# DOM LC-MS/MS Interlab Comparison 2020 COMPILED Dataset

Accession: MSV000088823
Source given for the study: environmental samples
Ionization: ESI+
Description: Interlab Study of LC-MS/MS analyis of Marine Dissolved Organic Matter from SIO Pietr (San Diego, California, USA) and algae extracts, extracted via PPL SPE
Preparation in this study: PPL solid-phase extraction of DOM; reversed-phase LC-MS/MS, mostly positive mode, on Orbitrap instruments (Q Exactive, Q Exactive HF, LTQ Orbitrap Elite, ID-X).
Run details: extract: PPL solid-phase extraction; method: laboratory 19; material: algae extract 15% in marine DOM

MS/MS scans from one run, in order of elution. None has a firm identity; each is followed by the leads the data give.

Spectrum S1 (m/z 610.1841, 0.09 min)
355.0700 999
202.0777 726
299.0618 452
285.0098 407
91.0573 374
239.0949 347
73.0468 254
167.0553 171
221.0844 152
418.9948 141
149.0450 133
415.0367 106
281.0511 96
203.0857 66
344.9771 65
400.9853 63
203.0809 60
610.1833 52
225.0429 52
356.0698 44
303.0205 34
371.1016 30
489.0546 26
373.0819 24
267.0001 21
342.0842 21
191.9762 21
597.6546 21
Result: Likely siloxane background ion.

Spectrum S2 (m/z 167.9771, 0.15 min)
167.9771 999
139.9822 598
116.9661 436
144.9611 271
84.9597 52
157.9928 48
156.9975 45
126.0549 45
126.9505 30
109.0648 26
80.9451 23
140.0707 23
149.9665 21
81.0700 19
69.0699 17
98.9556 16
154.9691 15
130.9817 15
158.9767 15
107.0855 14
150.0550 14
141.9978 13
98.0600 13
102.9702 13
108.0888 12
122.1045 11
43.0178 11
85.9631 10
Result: Neutral losses: CO to 139.9822.

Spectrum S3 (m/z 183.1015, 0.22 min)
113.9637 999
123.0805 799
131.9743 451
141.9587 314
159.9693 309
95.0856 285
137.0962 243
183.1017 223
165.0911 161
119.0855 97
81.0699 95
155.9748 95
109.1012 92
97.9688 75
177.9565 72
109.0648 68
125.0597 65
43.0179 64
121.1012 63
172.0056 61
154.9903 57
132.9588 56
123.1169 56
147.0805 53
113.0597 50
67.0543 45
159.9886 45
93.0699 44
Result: Ion formula probably C10H15O3+. A better scan would help confirm this. Some main peaks are unassigned, so the spectrum may be mixed.

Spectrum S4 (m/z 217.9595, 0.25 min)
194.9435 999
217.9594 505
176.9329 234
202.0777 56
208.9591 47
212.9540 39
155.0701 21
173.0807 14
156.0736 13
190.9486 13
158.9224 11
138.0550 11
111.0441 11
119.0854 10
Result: Reads as salt cluster ion (C4H7NO3NaK2+).

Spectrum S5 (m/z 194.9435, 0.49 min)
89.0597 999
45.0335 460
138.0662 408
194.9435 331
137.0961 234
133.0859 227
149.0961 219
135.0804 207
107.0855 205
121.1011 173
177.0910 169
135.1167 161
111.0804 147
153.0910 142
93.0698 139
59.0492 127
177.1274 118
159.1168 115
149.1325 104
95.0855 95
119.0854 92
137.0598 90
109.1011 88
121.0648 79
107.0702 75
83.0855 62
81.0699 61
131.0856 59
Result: No annotation.

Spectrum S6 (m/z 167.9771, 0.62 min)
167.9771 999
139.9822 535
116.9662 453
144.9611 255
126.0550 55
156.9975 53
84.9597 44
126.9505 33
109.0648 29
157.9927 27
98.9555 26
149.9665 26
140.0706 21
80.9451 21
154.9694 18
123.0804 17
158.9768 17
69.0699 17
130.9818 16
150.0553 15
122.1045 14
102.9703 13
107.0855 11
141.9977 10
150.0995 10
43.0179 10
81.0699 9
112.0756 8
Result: Neutral losses: CO to 139.9822.

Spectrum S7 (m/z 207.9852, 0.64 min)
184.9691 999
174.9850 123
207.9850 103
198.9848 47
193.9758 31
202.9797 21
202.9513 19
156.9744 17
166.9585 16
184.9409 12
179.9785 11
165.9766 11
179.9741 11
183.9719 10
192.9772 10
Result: Likely inorganic or metal-containing ion.

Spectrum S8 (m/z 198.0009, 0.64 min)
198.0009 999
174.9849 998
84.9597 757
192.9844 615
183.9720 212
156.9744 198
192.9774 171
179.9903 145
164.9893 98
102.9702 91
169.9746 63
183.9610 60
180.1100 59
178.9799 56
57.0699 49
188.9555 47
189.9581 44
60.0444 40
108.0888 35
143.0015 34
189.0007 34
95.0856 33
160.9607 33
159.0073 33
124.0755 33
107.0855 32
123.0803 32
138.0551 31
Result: Likely inorganic or metal-containing ion.

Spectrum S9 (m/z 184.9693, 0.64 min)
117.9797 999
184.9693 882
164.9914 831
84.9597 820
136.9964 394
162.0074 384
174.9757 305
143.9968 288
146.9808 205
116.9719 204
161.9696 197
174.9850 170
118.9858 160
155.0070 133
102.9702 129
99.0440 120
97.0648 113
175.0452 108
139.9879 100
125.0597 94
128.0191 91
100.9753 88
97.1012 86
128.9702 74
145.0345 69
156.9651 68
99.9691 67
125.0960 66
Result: Likely inorganic or metal-containing ion. A better scan would help confirm this.

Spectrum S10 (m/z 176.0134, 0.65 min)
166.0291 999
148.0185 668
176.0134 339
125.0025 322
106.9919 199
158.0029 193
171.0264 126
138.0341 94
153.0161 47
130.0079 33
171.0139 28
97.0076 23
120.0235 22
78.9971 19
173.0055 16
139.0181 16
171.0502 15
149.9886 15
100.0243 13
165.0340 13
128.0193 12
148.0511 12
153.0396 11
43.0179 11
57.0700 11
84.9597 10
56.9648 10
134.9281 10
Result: Neutral losses: H2O to 158.0029, CO to 148.0185.

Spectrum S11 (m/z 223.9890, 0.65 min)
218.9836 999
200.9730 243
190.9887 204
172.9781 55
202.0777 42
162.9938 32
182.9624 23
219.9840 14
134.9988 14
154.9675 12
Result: Likely metal adduct ion.

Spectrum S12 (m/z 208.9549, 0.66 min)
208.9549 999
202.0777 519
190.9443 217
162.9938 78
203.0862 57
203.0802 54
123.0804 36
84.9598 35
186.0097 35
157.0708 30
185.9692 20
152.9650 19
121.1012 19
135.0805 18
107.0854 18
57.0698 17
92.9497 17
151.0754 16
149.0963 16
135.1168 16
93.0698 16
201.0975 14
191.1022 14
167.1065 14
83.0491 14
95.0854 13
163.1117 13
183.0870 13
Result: Likely inorganic or metal-containing ion. A better scan would help confirm this.

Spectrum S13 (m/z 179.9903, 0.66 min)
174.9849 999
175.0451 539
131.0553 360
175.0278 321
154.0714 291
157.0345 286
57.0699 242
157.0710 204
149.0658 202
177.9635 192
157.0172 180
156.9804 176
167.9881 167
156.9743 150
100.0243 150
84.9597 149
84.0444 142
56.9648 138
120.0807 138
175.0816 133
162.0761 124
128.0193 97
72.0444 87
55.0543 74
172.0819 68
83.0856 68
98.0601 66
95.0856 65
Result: Neutral losses: HPO3 to 100.0243.

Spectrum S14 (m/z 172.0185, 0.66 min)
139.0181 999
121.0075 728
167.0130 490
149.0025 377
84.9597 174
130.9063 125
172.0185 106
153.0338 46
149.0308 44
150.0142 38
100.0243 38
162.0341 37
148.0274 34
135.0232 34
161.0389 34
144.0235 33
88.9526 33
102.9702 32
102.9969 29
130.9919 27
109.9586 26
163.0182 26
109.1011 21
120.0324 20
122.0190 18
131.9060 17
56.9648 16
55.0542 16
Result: Reads as calcium adduct ion (CaC7H6N3+).

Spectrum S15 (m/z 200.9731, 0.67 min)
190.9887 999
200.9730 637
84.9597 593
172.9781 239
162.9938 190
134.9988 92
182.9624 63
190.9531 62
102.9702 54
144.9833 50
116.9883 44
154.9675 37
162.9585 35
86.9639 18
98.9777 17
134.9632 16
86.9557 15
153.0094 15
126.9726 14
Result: Reads as calcium adduct ion (CaC8H3NO3+).

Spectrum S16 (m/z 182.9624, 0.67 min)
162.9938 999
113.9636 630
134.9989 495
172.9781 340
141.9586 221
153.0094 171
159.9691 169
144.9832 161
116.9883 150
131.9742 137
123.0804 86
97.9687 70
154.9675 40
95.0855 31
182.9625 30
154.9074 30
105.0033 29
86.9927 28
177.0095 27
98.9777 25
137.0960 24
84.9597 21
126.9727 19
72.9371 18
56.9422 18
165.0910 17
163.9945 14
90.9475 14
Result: Likely inorganic or metal-containing ion.

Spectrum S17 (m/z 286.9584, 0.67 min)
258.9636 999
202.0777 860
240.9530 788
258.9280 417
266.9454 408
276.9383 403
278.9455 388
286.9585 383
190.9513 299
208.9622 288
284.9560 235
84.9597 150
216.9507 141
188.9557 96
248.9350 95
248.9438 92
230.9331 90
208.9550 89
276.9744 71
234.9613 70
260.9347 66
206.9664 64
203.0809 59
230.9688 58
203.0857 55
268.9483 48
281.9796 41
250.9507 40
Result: Likely inorganic or metal-containing ion.

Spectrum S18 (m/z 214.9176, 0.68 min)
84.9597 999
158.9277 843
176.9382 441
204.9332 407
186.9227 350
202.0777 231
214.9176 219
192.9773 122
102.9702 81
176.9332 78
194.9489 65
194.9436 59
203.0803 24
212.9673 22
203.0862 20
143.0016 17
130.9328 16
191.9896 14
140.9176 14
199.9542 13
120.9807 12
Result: Likely inorganic or metal-containing ion.

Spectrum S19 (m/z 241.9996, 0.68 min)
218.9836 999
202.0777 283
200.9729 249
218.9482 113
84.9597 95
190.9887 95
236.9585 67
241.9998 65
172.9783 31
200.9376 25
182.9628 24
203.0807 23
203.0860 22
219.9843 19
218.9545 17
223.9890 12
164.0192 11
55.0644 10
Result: Likely inorganic or metal-containing ion.
